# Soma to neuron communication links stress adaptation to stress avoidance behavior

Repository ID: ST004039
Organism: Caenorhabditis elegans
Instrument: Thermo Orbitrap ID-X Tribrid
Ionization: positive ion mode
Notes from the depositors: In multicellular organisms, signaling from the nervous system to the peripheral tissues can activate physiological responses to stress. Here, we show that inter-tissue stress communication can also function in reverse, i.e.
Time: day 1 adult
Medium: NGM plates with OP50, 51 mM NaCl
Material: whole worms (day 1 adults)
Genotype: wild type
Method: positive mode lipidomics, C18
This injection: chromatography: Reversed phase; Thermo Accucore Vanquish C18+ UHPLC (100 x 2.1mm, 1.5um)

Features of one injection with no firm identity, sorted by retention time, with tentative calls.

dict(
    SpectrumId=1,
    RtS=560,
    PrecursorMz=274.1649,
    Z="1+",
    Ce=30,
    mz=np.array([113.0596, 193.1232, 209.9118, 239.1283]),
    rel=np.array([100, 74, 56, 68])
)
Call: Ion formula probably C13H24NO5+.
Annotated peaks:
  m/z 113.0596 C6H9O2+ (C7H15NO3 lost)
  m/z 239.1283 C13H19O4+ (H2O + NH3 lost)

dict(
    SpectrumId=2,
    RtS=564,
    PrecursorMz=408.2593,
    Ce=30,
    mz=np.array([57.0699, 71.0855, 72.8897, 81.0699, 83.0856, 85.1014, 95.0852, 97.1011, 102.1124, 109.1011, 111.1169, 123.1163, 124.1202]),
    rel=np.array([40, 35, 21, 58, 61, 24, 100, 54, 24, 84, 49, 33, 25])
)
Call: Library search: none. Candidate ion formulas, none certain: C19H38NO8+ (score 0.88, explains 83%). If right, neutral C19H34O8, [M+NH4]+. Assuming C19H38NO8+: assigned ions: 123.1163 C9H15+, 111.1169 C8H15+, 109.1011 C8H13+, 97.1011 C7H13+, 95.0852 C7H11+, 85.1014 C6H13+, 83.0856 C6H11+, 81.0699 C6H9+, 71.0855 C5H11+, 57.0699 C4H9+. The spectrum may be mixed.

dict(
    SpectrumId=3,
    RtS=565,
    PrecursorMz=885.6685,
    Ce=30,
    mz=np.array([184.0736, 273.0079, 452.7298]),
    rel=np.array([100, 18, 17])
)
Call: Ion formula probably C49H94N2O9P+. This ion alone may not settle the call.
Annotated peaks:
  m/z 184.0736 C5H15NO4P+

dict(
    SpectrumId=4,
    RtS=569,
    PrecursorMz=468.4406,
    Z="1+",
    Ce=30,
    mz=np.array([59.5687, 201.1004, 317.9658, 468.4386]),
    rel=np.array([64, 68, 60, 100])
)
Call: Ion formula probably C29H58NO3+. This scan alone may not settle the call. Some main peaks are unassigned, so the spectrum may be mixed.

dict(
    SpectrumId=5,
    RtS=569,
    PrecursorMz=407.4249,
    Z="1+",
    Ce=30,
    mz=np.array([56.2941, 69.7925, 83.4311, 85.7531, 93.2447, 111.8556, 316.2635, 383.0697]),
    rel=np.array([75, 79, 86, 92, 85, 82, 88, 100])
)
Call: Ion formula C28H55O+; adduct and structure open. This scan alone may not settle the call. Some main peaks are unassigned, so the spectrum may be mixed.

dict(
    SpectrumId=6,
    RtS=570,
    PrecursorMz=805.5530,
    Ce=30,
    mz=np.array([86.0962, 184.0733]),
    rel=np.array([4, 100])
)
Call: Ion formula probably C44H80NNaO8P+. What was isolated is the M+1 isotope of that ion. The spectrum may be mixed.

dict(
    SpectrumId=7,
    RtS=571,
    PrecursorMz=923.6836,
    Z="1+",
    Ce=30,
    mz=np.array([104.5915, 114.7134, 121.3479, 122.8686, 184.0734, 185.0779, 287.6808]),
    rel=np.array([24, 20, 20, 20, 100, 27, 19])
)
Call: Probably PC 44:6;O, C52H92NO9P, as [M+NH4]+.

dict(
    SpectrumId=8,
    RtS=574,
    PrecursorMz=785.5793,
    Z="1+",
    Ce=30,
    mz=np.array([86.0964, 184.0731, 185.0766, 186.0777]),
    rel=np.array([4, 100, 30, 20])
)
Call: Ion formula probably C43H82N2O8P+.
Annotated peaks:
  m/z 86.0964 C5H12N+
  m/z 184.0731 C5H15NO4P+

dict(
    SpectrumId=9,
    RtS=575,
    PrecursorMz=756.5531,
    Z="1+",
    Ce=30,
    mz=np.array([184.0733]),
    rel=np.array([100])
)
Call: Likely formula C42H78NO8P ([M+H]+, ion C42H79NO8P+). Likely class: Glycerophospholipids.
Annotated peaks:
  m/z 184.0733 C5H15NO4P+

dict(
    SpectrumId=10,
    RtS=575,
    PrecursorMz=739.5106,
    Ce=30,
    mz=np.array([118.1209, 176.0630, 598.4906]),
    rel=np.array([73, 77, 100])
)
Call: Ion formula probably C41H73NO8P+. What was isolated is the M+1 isotope of that ion.

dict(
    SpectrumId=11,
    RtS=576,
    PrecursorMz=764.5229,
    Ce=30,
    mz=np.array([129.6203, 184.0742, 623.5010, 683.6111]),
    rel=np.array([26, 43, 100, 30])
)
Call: Ion formula probably C43H75NO8P+. Likely class: Glycerophospholipids.
Annotated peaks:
  m/z 623.5010 C41H67O4+ (C2H8NO4P lost)

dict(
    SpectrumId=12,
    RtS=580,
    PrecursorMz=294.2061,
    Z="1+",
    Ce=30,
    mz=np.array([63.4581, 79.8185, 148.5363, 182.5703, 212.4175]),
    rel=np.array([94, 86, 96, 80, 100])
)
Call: Ion formula probably C17H28NO3+. This ion alone may not settle the call. Some main peaks are unassigned, so the spectrum may be mixed.

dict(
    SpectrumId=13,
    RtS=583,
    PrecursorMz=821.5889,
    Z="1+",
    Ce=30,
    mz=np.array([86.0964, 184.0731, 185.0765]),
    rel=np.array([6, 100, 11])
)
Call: Ion formula probably C47H83NO8P+.

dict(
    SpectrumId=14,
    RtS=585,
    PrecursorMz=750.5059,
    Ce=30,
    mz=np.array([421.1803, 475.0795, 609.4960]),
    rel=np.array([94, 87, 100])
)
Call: Ion formula probably C42H73NO8P+.

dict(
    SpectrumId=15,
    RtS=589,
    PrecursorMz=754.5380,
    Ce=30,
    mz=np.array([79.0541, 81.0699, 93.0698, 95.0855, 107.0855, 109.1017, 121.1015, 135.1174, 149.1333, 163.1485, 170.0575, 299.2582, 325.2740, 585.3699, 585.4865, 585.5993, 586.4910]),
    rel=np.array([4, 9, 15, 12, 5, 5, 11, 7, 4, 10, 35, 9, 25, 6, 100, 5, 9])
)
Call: Likely formula C42H76NO8P ([M+H]+, ion C42H77NO8P+). Likely class: Glycerophospholipids.
Chance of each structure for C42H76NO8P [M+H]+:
  CCC=CCC=CCC=CCC=CCCCCCCC(=O)OCC(COP(=O)(O)OCCN(C)C)OC(=O)CCCCCCCCCCCCCC 7%
  CCCCCC=CCC=CCC=CCCCCC(=O)OCC(COP(=O)(O)OCCN(C)C)OC(=O)CCCCCCCC=CCCCCCCC (in silico) 5%
  CCC=CCC=CCC=CCC=CCCCCCCC(=O)OC(COC(=O)CCCCCCCCCCCCCC)COP(=O)(O)OCCN(C)C 5%
  CCCCCC=CCC=CCC=CCCCCC(=O)OC(COC(=O)CCCCCCCC=CCCCCCCC)COP(=O)(O)OCCN(C)C (in silico) 3%
  none of these 80%
Annotated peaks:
  m/z 79.0541 C6H7+
  m/z 81.0699 C6H9+
  m/z 93.0698 C7H9+
  m/z 95.0855 C7H11+
  m/z 107.0855 C8H11+
  m/z 109.1017 C8H13+
  m/z 121.1015 C9H13+
  m/z 135.1174 C10H15+
  m/z 163.1485 C12H19+
  m/z 170.0575 C4H13NO4P+
  m/z 299.2582 C18H35O3+
  m/z 325.2740 C20H37O3+
  m/z 585.4865 C38H65O4+ (C4H12NO4P lost)
